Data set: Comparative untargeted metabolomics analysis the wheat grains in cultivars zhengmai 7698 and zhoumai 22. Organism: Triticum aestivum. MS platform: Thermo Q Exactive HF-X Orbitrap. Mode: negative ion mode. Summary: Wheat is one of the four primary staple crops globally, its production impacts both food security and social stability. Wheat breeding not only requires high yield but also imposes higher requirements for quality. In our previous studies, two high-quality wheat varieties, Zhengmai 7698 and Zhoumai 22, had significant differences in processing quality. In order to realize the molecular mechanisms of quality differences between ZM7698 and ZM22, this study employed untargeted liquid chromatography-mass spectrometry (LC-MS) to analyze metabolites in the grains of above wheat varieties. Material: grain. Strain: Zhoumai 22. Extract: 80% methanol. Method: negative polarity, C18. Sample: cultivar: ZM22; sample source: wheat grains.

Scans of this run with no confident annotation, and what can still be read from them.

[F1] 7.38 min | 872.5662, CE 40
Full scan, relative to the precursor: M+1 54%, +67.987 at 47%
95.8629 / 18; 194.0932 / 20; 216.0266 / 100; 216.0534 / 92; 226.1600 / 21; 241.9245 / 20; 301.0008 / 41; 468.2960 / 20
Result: Tentatively the lipid PS 38:3 (C44H80NO10P, [M+CH3COO]-). Confidence 0.63.
Peaks:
- m/z 216.0534 C9H13O4P-•
- m/z 216.0266 C4H11NO7P-
- m/z 194.0932 C7H17NO3P-

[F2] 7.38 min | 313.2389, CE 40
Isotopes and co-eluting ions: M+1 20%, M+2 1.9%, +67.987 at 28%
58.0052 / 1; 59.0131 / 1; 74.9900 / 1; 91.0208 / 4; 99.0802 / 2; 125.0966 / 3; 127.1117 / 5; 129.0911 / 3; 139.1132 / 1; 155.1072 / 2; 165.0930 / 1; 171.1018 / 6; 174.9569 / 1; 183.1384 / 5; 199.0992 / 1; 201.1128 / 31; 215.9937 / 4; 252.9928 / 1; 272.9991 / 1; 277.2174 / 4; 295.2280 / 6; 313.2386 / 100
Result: Formula: undetermined. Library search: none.

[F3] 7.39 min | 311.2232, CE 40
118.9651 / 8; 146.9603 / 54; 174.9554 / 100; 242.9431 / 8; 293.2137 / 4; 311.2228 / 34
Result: Tentative composition C18H31O4-. Another ion of the same compound would help confirm this. Some main peaks are unassigned, so the spectrum may be mixed. The spectrum may be mixed.

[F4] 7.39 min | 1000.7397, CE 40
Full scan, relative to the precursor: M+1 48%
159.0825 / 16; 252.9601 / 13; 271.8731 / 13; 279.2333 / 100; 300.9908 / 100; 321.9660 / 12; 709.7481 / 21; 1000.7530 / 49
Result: Tentative composition C59H103NO9P-. A better scan would help confirm this.

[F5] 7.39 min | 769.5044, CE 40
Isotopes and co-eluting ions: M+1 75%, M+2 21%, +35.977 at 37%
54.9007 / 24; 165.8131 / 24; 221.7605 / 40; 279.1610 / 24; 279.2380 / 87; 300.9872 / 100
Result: Ion formula C42H74O10P-; adduct and structure open. A better scan would help confirm this. Some main peaks are unassigned, so the spectrum may be mixed.

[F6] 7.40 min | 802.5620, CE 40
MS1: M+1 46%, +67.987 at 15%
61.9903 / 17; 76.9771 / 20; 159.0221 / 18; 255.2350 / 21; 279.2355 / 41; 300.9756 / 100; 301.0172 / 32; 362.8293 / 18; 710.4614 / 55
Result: Tentative composition C43H81NO10P-.

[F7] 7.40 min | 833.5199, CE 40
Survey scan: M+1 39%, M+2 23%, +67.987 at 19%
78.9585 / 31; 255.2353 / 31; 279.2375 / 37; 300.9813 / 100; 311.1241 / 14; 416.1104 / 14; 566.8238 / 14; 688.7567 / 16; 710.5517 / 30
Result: Tentative composition C43H78O13P-.

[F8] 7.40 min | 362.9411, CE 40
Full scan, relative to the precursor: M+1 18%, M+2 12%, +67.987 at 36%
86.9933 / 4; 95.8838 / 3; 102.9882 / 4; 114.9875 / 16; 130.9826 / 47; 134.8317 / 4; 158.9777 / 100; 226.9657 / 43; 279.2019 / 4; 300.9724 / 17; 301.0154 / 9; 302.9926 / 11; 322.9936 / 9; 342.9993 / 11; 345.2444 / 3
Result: Likely inorganic or metal-containing ion. Confidence 0.80.

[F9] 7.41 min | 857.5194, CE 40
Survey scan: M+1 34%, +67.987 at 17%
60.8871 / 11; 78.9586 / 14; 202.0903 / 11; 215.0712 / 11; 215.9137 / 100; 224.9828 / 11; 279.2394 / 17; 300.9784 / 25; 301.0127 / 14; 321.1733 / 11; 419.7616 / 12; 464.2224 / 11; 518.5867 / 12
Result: Tentative composition C45H78O13P-. A better scan would help confirm this. Some main peaks are unassigned, so the spectrum may be mixed.

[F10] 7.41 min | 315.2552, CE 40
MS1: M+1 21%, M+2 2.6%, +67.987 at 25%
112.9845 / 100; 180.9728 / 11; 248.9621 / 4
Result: Ion formula C18H35O4-; adduct and structure open. A better scan would help confirm this. Some main peaks are unassigned, so the spectrum may be mixed.

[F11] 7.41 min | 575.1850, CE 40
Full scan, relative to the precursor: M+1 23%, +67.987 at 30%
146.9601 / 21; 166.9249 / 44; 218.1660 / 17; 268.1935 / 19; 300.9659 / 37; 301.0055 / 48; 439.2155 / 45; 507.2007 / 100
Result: Candidate ion formulas, none certain: C20H36N2O15P- 0.33. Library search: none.

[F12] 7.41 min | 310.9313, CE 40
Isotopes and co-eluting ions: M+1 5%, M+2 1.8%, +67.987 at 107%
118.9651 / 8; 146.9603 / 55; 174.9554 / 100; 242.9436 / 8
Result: Likely inorganic or metal-containing ion. Confidence 0.80.

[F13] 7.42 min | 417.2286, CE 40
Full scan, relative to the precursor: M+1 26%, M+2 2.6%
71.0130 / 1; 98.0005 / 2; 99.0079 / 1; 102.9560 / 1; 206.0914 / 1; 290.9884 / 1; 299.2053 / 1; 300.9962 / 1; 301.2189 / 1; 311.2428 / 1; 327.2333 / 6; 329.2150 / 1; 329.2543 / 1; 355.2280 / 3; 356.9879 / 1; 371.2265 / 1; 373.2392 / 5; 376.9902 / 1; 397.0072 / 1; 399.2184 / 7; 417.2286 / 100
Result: Formula: undetermined. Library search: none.

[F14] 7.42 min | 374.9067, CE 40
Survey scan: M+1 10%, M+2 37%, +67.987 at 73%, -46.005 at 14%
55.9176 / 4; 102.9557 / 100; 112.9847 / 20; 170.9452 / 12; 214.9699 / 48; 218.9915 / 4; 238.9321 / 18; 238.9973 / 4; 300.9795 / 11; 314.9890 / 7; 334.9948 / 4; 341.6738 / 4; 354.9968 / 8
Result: Reads as salt cluster ion (C5H5O10ClNa5-). A better scan would help confirm this. Confidence 0.95.

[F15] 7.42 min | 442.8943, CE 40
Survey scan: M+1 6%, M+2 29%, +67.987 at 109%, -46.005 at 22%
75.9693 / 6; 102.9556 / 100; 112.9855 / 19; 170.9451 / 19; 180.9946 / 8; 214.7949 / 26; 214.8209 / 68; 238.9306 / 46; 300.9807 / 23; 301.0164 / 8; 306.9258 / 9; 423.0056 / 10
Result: Likely inorganic or metal-containing ion. Confidence 0.65.
